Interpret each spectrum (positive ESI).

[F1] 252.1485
122.0728 7 / 123.0873 46 / 124.0949 11 / 130.0654 100 "C9H8N+ loss of C7H10N2"
131.0672 16 / 131.9271 5 / 135.0931 6 / 166.0739 4
167.9503 7 / 186.9228 7 / 189.0808 6 / 200.0919 6
206.0663 7 / 211.0409 6 / 224.1578 6 / 238.0285 7
252.1491 75 "precursor"
Call: Likely formula C16H17N3 ([M+H]+, ion C16H18N3+). This scan alone may not settle the call. Elutes at 203 s.

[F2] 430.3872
311.2938 100 "C20H39O2+ loss of C5H13NO2" / 312.2962 21 / 430.3865 87 "precursor"
Call: [M]+ of C25H52NO4; a weak lead is bis(2-hydroxyethyl)-methyl-(2-octadecanoyloxyethyl)azanium, CCCCCCCCCCCCCCCCCC(=O)OCC[N+](C)(CCO)CCO or something close to it. Elutes at 331 s.
Candidates, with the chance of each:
bis(2-hydroxyethyl)-methyl-(2-octadecanoyloxyethyl)azanium, CCCCCCCCCCCCCCCCCC(=O)OCC[N+](C)(CCO)CCO as [M]+: 62%
2-(2-prop-2-enoxyethoxy)ethyl octadecanoate, C=CCOCCOCCOC(=O)CCCCCCCCCCCCCCCCC as [M+NH4]+: 4%
2-[2-[2-(methylamino)ethoxy]ethoxy]ethyl octadecanoate, CCCCCCCCCCCCCCCCCC(=O)OCCOCCOCCNC as [M+H]+: 3%
something else: 31%

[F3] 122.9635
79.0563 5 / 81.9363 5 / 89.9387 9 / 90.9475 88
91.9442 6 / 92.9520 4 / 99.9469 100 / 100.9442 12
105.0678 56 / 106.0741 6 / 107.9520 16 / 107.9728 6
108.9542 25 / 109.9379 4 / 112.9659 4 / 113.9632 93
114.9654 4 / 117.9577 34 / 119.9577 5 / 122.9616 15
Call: Reads as iron adduct ion (FeC3H3N2+). Elutes at 614 s.

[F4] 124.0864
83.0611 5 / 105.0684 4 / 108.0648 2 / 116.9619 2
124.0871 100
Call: Ion formula probably C6H10N3+. Elutes at 509 s.

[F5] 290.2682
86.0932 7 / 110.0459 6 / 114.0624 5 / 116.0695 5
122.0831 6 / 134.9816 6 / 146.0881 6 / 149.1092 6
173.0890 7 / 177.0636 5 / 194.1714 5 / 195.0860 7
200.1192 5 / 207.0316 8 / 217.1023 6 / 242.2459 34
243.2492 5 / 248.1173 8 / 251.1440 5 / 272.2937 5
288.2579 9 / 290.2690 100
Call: Ion formula probably C16H36NO3+. This scan alone may not settle the call. Elutes at 212 s.

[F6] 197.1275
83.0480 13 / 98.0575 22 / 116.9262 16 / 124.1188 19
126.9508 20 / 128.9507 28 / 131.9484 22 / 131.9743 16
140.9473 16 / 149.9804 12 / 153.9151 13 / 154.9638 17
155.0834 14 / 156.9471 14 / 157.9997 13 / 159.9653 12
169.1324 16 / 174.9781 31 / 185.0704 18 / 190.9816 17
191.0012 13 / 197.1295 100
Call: Ion formula probably C10H17N2O2+. This scan alone may not settle the call. Some main peaks are unassigned, so the spectrum may be mixed. Elutes at 619 s.

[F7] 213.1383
84.9566 1 / 87.0989 1 / 88.9439 1 / 91.0560 1
107.0554 1 / 121.0766 5 "C7H9N2+ loss of C7H8" / 122.0521 1 / 122.0835 34
123.0858 2 / 133.9253 1 / 135.0909 4 "C8H11N2+ loss of C6H6" / 139.0876 1
154.0682 1 / 167.9502 1 / 179.0266 1 / 187.1211 1 "C12H15N2+ loss of C2H2"
209.0872 1 / 211.1294 1 / 213.1389 100 "precursor"
Call: Likely formula C14H16N2 ([M+H]+, ion C14H17N2+). This scan alone may not settle the call. Elutes at 216 s.

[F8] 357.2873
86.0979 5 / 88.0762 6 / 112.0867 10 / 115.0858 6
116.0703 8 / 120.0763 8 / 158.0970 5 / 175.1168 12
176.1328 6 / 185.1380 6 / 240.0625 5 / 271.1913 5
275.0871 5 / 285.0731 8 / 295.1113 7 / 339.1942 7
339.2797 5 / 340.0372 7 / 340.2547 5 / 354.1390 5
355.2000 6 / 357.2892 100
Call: Ion formula probably C18H37N4O3+. This scan alone may not settle the call. Elutes at 203 s.

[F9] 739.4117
160.0518 15 / 178.0607 41 "C8H8N3O2+" / 183.1465 21 / 188.0440 5 "C9H6N3O2+"
206.0552 56 "C9H8N3O3+" / 207.0652 6 / 211.1435 16 "C11H19N2O2+" / 229.1546 100 "C11H21N2O3+"
230.1571 13 / 236.1426 10 "C17H18N+" / 264.1374 5 "C18H18NO+" / 273.1334 99
274.1353 31 / 301.1285 53 / 302.1314 9 / 398.1798 65
399.1900 8 / 439.2921 46 / 440.2934 13 / 483.2660 6
511.2683 24 / 512.2734 12
Call: Likely formula C37H54N8O8 ([M+H]+, ion C37H55N8O8+). Elutes at 205 s.

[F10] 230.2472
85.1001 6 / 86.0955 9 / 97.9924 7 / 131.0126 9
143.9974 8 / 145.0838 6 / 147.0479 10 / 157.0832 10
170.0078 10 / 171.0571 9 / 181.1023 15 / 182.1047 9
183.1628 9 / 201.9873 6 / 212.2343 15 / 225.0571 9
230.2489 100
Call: Ion formula probably C14H32NO+. This scan alone may not settle the call. Elutes at 209 s.

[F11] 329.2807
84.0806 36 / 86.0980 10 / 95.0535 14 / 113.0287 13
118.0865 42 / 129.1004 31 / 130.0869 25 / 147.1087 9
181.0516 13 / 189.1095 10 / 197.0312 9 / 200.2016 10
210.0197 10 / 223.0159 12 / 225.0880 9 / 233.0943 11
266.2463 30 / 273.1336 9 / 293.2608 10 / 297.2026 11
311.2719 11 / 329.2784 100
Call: [M+H]+ of C18H36N2O3; a weak lead is Lys-C12:0, CCCCCCCCCCCC(=O)NC(CCCCN)C(=O)O or something close to it. Elutes at 199 s.

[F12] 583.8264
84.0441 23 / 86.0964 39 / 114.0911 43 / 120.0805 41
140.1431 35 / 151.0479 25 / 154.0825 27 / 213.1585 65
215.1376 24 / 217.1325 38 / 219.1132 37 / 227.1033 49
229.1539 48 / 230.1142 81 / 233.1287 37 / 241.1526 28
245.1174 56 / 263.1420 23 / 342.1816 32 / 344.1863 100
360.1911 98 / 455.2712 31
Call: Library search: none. Formula: undetermined. Fragments with one fitting formula: 140.1431 C9H18N+, 86.0964 C5H12N+. Elutes at 183 s.

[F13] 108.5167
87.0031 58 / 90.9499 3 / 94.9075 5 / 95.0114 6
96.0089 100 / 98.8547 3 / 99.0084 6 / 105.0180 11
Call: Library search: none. Formula: undetermined. Elutes at 634 s.

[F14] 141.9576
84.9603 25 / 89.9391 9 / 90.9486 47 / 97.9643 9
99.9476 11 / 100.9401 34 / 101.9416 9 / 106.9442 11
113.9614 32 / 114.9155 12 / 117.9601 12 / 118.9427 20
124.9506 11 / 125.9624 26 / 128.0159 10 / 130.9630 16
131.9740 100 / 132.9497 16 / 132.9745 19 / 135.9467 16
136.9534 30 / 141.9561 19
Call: Reads as inorganic or metal-containing ion. Elutes at 758 s.

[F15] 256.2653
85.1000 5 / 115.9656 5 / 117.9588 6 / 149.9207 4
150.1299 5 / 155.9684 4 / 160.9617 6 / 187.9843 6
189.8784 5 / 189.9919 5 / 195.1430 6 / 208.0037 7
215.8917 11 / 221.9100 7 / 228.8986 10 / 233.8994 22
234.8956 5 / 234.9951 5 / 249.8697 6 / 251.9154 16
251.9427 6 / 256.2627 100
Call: Ion formula probably C16H34NO+. This scan alone may not settle the call. Elutes at 373 s.

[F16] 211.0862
86.0973 9 / 98.0582 3 / 114.0917 1 / 115.0516 1
127.0844 1 / 138.1286 2 / 139.0558 1 / 140.0449 4
141.0519 1 / 146.0591 1 "C9H8NO+ loss of C4H3N" / 154.0742 3 / 166.0625 1
167.0639 2 / 168.0641 2 / 169.0755 27 "C11H9N2+ loss of C2H2O" / 175.1093 1
183.1481 4 / 184.1568 1 / 185.0736 2 / 192.0659 3
193.0750 17 "C13H9N2+ loss of H2O" / 211.0863 100 "precursor"
Call: Likely formula C13H10N2O ([M+H]+, ion C13H11N2O+). This scan alone may not settle the call. Elutes at 203 s.
Candidates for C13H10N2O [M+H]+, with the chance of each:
1-acetyl beta carboline, CC(=O)c1nccc2c1[nH]c1ccccc12: 38%
something else: 62%

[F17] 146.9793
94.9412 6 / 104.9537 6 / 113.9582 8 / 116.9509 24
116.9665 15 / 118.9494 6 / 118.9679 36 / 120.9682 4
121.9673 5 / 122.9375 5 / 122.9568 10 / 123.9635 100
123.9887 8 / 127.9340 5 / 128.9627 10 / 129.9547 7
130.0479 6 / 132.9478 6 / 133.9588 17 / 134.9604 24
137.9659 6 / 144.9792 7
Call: Reads as inorganic or metal-containing ion. Elutes at 602 s.

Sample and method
Study organism: Escherichia coli
Acquired on: maXis 4G
Material: culture supernatant
Medium: tryptic soy broth
Extract: solid-phase extraction, methanol eluate
Dataset: AMG Bloom Attack
Accession: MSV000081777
